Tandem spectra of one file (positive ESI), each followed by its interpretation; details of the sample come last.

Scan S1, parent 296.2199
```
{107.0494, 45} "C7H7O+"
{149.0589, 69} "C9H9O2+"
{150.0617, 9}
{167.0693, 100} "C9H11O3+"
{168.0729, 8}
{223.1305, 9} "C13H19O3+ loss of C4H11N"
{296.2210, 7} "C17H30NO3+ precursor"
```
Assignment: Ion formula probably C17H30NO3+. Retention 2.3 min.

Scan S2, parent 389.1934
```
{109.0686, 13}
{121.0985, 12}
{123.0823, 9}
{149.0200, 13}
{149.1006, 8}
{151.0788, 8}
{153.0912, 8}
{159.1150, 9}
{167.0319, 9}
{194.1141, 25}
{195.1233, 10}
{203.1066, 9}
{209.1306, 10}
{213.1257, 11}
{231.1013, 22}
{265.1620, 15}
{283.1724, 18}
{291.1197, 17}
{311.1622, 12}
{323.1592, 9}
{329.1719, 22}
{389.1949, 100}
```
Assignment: Losses from the precursor: C2H4O2 to 329.1719, C6H12O6 to 209.1306. Formula: undetermined. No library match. Retention 2.3 min.

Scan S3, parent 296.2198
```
{107.0496, 41} "C7H7O+"
{108.0520, 3}
{149.0594, 61} "C9H9O2+"
{150.0638, 6}
{167.0699, 100} "C9H11O3+"
{168.0730, 10}
{223.1324, 7} "C13H19O3+ loss of C4H11N"
{296.2217, 5} "C17H30NO3+ precursor"
```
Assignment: Ion formula probably C17H30NO3+. Retention 2.3 min.

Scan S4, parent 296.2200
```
{107.0495, 42} "C7H7O+"
{108.0528, 3}
{121.0656, 2}
{149.0595, 58} "C9H9O2+"
{150.0629, 5}
{167.0691, 100} "C9H11O3+"
{168.0724, 9}
{223.1322, 8} "C13H19O3+ loss of C4H11N"
{296.2217, 7} "C17H30NO3+ precursor"
```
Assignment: Ion formula probably C17H30NO3+. Retention 2.3 min.

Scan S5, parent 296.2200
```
{107.0501, 52} "C7H7O+"
{108.0541, 3}
{121.0674, 2}
{149.0591, 73} "C9H9O2+"
{150.0639, 6}
{167.0696, 100} "C9H11O3+"
{168.0719, 13}
{185.0791, 2}
{223.1326, 11} "C13H19O3+ loss of C4H11N"
{296.2213, 8} "C17H30NO3+ precursor"
```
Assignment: Ion formula probably C17H30NO3+. Retention 2.3 min.

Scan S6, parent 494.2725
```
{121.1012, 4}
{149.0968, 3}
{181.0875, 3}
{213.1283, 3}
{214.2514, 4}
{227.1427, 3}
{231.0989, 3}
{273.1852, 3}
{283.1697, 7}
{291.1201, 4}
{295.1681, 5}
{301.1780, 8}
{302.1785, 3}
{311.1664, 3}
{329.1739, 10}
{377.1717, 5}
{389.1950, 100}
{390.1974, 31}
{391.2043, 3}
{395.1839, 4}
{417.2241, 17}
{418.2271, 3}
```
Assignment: Tentative formulas, best first: C30H40NO3S+ 0.10. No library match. Retention 2.4 min.

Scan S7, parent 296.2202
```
{107.0487, 41} "C7H7O+"
{121.0625, 2}
{149.0592, 78} "C9H9O2+"
{150.0608, 9}
{155.0855, 3}
{163.1085, 2}
{167.0688, 100} "C9H11O3+"
{168.0732, 10}
{171.1171, 3}
{173.0965, 3}
{185.1288, 3}
{188.1166, 3}
{207.1136, 3}
{210.1014, 3}
{219.1744, 3}
{223.1320, 13} "C13H19O3+ loss of C4H11N"
{225.1198, 3}
{239.1766, 3}
{249.1644, 3}
{267.1699, 6}
{277.1549, 5}
{296.2212, 7} "C17H30NO3+ precursor"
```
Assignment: Ion formula probably C17H30NO3+. Retention 2.4 min.

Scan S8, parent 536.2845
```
{187.1080, 11}
{189.1266, 5} "C13H17O+"
{211.1092, 4} "C15H15O+"
{225.1252, 5} "C16H17O+"
{225.1619, 5} "C17H21+"
{229.1237, 5} "C15H17O2+"
{229.1562, 12} "C16H21O+"
{230.1579, 4}
{253.1635, 5} "C11H25O6+"
{267.1743, 17} "C19H23O+"
{277.1418, 4} "C16H21O4+"
{285.1845, 13} "C19H25O2+"
{295.1656, 13} "C20H23O2+"
{296.1715, 5}
{313.1801, 19} "C20H25O3+"
{331.1914, 10} "C20H27O4+"
{373.1967, 16} "C22H29O5+"
{433.2210, 100} "C24H33O7+"
{433.2763, 6}
{434.2216, 24}
{435.2372, 5} "C24H35O7+"
{459.2346, 11} "C26H35O7+ loss of C2H7NO2"
```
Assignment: Likely formula C28H38O9 ([M+NH4]+, ion C28H42NO9+). A better scan would help confirm this. Retention 2.5 min.

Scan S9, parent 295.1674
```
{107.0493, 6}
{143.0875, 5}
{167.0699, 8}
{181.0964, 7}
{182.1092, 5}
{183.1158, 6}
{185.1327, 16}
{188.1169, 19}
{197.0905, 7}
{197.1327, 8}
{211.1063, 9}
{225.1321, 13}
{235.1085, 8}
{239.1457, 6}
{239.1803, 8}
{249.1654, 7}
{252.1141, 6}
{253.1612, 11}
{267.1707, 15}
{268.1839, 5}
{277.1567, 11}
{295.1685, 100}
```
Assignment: Composition C20H23O2+; not identified further. A better scan would help confirm this. Retention 2.5 min.

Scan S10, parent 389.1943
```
{109.0650, 19} "C7H9O+"
{121.1007, 23} "C9H13+"
{125.0604, 20} "C7H9O2+"
{149.0953, 27} "C10H13O+"
{151.0755, 12} "C9H11O2+"
{173.0954, 12} "C12H13O+"
{179.0690, 16} "C10H11O3+"
{181.0838, 12} "C10H13O3+"
{187.1093, 11} "C13H15O+"
{199.1121, 11} "C14H15O+"
{203.1046, 12} "C13H15O2+"
{209.1312, 12} "C16H17+"
{213.1266, 17} "C15H17O+"
{227.1413, 18} "C16H19O+"
{231.1000, 41} "C14H15O3+"
{245.1535, 12} "C16H21O2+"
{255.1373, 12} "C17H19O2+"
{283.1667, 23} "C19H23O2+"
{291.1206, 34} "C16H19O5+ loss of C6H10O"
{311.1628, 22} "C20H23O3+ loss of C2H6O3"
{329.1736, 29} "C20H25O4+ loss of C2H4O2"
{389.1946, 100} "C22H29O6+ precursor"
```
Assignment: Likely formula C22H28O6 ([M+H]+, ion C22H29O6+). Retention 2.5 min.

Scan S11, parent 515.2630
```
{83.0513, 71}
{145.0986, 18}
{159.0796, 17} "C11H11O+"
{161.0952, 27} "C11H13O+"
{171.1201, 23}
{173.0937, 16} "C12H13O+"
{207.1186, 17} "C16H15+"
{209.1339, 14} "C16H17+"
{229.1201, 17} "C15H17O2+"
{249.1666, 24} "C12H25O5+"
{267.1725, 67} "C19H23O+"
{268.1768, 20}
{277.1559, 21} "C20H21O+"
{285.1827, 37} "C19H25O2+"
{295.1671, 78} "C20H23O2+"
{313.2022, 23} "C17H29O5+"
{355.1923, 15} "C22H27O4+"
{373.2019, 19} "C22H29O5+"
{452.2153, 24}
{453.2153, 70}
{513.2343, 47}
{515.2628, 100} "C29H39O8+ precursor"
```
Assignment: Ion formula probably C29H39O8+. Retention 2.5 min.

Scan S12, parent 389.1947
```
{95.0871, 11} "C7H11+"
{109.0650, 17} "C7H9O+"
{121.1005, 20} "C9H13+"
{125.0592, 22} "C7H9O2+"
{149.0957, 23} "C10H13O+"
{151.0750, 12} "C9H11O2+"
{161.0954, 12} "C11H13O+"
{163.0748, 11} "C10H11O2+"
{173.0957, 11} "C12H13O+"
{179.0691, 14} "C10H11O3+"
{181.0844, 13} "C10H13O3+"
{203.1044, 10} "C13H15O2+"
{213.1256, 14} "C15H17O+"
{227.1414, 16} "C16H19O+"
{231.1009, 40} "C14H15O3+"
{243.1360, 11} "C16H19O2+"
{245.1517, 14} "C16H21O2+"
{283.1678, 26} "C19H23O2+"
{291.1207, 29} "C16H19O5+ loss of C6H10O"
{311.1626, 18} "C20H23O3+ loss of C2H6O3"
{329.1724, 31} "C20H25O4+ loss of C2H4O2"
{389.1950, 100} "C22H29O6+ precursor"
```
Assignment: Likely formula C22H28O6 ([M+H]+, ion C22H29O6+). Class: Prenol lipids. A better scan would help confirm this. Retention 2.6 min.

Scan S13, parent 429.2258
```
{83.0509, 44} "C5H7O+"
{107.0856, 7} "C8H11+"
{121.1006, 9} "C9H13+"
{149.0959, 13} "C10H13O+"
{181.0860, 8} "C10H13O3+"
{203.1059, 7} "C13H15O2+"
{213.1265, 9} "C15H17O+"
{217.1223, 14} "C14H17O2+"
{241.1189, 7}
{245.1144, 10} "C15H17O3+"
{245.1515, 11} "C16H21O2+"
{255.1348, 10} "C17H19O2+"
{255.1708, 12} "C18H23O+"
{259.1686, 10} "C17H23O2+"
{265.1538, 7}
{273.1438, 7}
{273.1837, 9} "C18H25O2+"
{283.1682, 30} "C19H23O2+"
{301.1750, 17}
{311.1642, 9} "C20H23O3+"
{329.1715, 25} "C20H25O4+"
{429.2249, 100} "C25H33O6+ precursor"
```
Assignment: Ion formula probably C25H33O6+. Another ion of the same compound would help confirm this. Retention 2.6 min.

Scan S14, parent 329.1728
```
{121.1039, 21}
{143.0857, 25} "C11H11+"
{157.1053, 26}
{161.0976, 30} "C11H13O+"
{185.1282, 19}
{194.1139, 26}
{195.1182, 28} "C15H15+"
{199.1076, 18}
{199.1457, 21} "C15H19+"
{213.1277, 48} "C15H17O+"
{214.1269, 22}
{215.1059, 26} "C14H15O2+"
{217.1215, 30} "C14H17O2+"
{227.1779, 21} "C17H23+"
{231.1327, 32}
{245.1536, 21} "C16H21O2+ loss of C4H4O2"
{255.1358, 23} "C17H19O2+ loss of C3H6O2"
{256.1476, 19}
{283.1683, 47} "C19H23O2+ loss of CH2O2"
{301.1802, 29} "C19H25O3+ loss of CO"
{311.1576, 45}
{329.1764, 100} "C20H25O4+ precursor"
```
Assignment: Ion formula probably C20H25O4+. Retention 2.6 min.

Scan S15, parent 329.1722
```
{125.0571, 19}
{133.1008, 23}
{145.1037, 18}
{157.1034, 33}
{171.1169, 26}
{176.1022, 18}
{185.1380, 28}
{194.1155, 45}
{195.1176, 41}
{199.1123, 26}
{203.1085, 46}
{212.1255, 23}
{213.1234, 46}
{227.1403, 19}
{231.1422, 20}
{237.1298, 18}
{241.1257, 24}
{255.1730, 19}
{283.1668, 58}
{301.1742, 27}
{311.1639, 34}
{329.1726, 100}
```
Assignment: Ion formula probably C20H25O4+. Retention 2.6 min.

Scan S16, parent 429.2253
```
{83.0508, 32} "C5H7O+"
{121.1000, 8} "C9H13+"
{149.0955, 9} "C10H13O+"
{159.0790, 7} "C11H11O+"
{203.1067, 10} "C13H15O2+"
{213.1260, 8} "C15H17O+"
{217.1201, 16} "C14H17O2+"
{231.1376, 13} "C15H19O2+"
{241.1197, 9} "C16H17O2+"
{245.1532, 13} "C16H21O2+"
{255.1354, 12} "C17H19O2+"
{259.1665, 7} "C17H23O2+"
{267.1737, 9} "C19H23O+"
{269.1512, 7} "C18H21O2+"
{273.1478, 7} "C17H21O3+"
{283.1671, 22} "C19H23O2+"
{295.1694, 16} "C20H23O2+"
{301.1781, 15} "C19H25O3+"
{311.1654, 12} "C20H23O3+"
{313.1772, 40} "C20H25O3+"
{329.1724, 20} "C20H25O4+"
{429.2277, 100} "C25H33O6+ precursor"
```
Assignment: Ion formula probably C25H33O6+. Another ion of the same compound would help confirm this. Retention 2.7 min.

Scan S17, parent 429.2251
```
{83.0508, 34} "C5H7O+"
{121.1008, 10} "C9H13+"
{149.0972, 10} "C10H13O+"
{203.1065, 9} "C13H15O2+"
{217.1213, 15} "C14H17O2+"
{227.1073, 9} "C15H15O2+"
{231.1383, 9} "C15H19O2+"
{245.1165, 9} "C15H17O3+"
{245.1532, 12} "C16H21O2+"
{251.1413, 11} "C18H19O+"
{255.1373, 11} "C17H19O2+"
{259.1677, 9} "C17H23O2+"
{267.1731, 13} "C19H23O+"
{273.1462, 11} "C17H21O3+"
{273.1815, 10} "C18H25O2+"
{283.1666, 26} "C19H23O2+"
{295.1690, 24} "C20H23O2+"
{301.1775, 15} "C19H25O3+"
{311.1625, 15} "C20H23O3+"
{313.1781, 60} "C20H25O3+"
{329.1739, 21} "C20H25O4+"
{429.2260, 100} "C25H33O6+ precursor"
```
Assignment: Ion formula probably C25H33O6+. Another ion of the same compound would help confirm this. Retention 2.7 min.

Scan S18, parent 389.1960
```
{109.0651, 11} "C7H9O+"
{121.1011, 12} "C9H13+"
{125.0595, 14} "C7H9O2+"
{149.0955, 16} "C10H13O+"
{151.0749, 9} "C9H11O2+"
{173.0948, 8} "C12H13O+"
{179.0686, 12} "C10H11O3+"
{181.0849, 12} "C10H13O3+"
{203.1055, 9} "C13H15O2+"
{209.1304, 11} "C16H17+"
{213.1267, 11} "C15H17O+"
{227.1414, 14} "C16H19O+"
{231.1003, 29} "C14H15O3+"
{245.1519, 11} "C16H21O2+"
{255.1367, 9} "C17H19O2+"
{265.1575, 9} "C19H21O+"
{283.1683, 20} "C19H23O2+"
{291.1216, 25} "C16H19O5+ loss of C6H10O"
{301.1778, 10} "C19H25O3+ loss of C3H4O3"
{311.1622, 19} "C20H23O3+ loss of C2H6O3"
{329.1738, 25} "C20H25O4+ loss of C2H4O2"
{389.1960, 100} "C22H29O6+ precursor"
```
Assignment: Likely formula C22H28O6 ([M+H]+, ion C22H29O6+). Retention 2.7 min.

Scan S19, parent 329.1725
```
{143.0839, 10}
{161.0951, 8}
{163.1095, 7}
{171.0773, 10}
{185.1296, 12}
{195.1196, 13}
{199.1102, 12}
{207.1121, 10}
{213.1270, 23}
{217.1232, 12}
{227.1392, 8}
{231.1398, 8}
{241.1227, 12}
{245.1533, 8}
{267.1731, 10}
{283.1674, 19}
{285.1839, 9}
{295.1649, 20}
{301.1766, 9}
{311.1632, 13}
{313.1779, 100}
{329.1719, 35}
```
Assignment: Ion formula probably C20H25O4+. Retention 2.7 min.

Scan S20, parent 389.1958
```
{109.0655, 11} "C7H9O+"
{121.1012, 11} "C9H13+"
{125.0594, 13} "C7H9O2+"
{149.0955, 14} "C10H13O+"
{179.0694, 9} "C10H11O3+"
{181.0847, 9} "C10H13O3+"
{203.1048, 8} "C13H15O2+"
{209.1303, 9} "C16H17+"
{213.1263, 12} "C15H17O+"
{227.1415, 12} "C16H19O+"
{231.1004, 30} "C14H15O3+"
{241.1216, 8} "C16H17O2+"
{245.1514, 11} "C16H21O2+"
{255.1358, 9} "C17H19O2+"
{255.1716, 8} "C18H23O+"
{265.1575, 8} "C19H21O+"
{283.1683, 19} "C19H23O2+"
{291.1209, 25} "C16H19O5+ loss of C6H10O"
{301.1775, 8} "C19H25O3+ loss of C3H4O3"
{311.1629, 18} "C20H23O3+ loss of C2H6O3"
{329.1727, 26} "C20H25O4+ loss of C2H4O2"
{389.1957, 100} "C22H29O6+ precursor"
```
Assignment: Likely formula C22H28O6 ([M+H]+, ion C22H29O6+). Retention 2.8 min.

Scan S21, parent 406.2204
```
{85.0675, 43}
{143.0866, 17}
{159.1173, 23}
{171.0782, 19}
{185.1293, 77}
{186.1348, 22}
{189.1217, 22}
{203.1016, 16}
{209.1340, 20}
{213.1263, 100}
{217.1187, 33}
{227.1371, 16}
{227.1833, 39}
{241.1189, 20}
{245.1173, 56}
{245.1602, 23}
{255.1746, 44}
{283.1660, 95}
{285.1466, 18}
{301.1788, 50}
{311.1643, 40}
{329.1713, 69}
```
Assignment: Formula: undetermined. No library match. Retention 2.8 min.

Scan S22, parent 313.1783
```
{121.0642, 3} "C8H9O+"
{123.0802, 6} "C8H11O+"
{145.0995, 4} "C11H13+"
{163.1099, 3} "C11H15O+"
{171.0796, 4} "C12H11O+"
{173.0949, 3} "C12H13O+"
{191.1049, 5} "C12H15O2+"
{195.1176, 3} "C15H15+"
{197.0952, 3} "C14H13O+"
{199.1081, 4}
{207.1168, 6} "C16H15+"
{209.1311, 3} "C16H17+"
{211.1111, 3} "C15H15O+"
{225.1270, 9} "C16H17O+ loss of C4H8O2"
{249.1608, 3} "C19H21+ loss of CH2O2 + H2O"
{253.1200, 4} "C17H17O2+ loss of C3H8O"
{267.1732, 11} "C19H23O+ loss of CH2O2"
{277.1561, 4} "C20H21O+ loss of 2 H2O"
{285.1829, 4} "C19H25O2+ loss of CO"
{295.1693, 15} "C20H23O2+ loss of H2O"
{296.1734, 3}
{313.1794, 100} "C20H25O3+ precursor"
```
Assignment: Ion formula probably C20H25O3+. A better scan would help confirm this. Retention 2.8 min.

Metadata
Source given for the study: eudicotyledons
Mass spectrometer: Maxis II q-TOF
Preparation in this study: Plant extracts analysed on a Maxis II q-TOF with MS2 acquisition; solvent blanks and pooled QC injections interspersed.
Material: main branch
Dataset: Various plant parts
Tags: Euphorbia, LC-MS
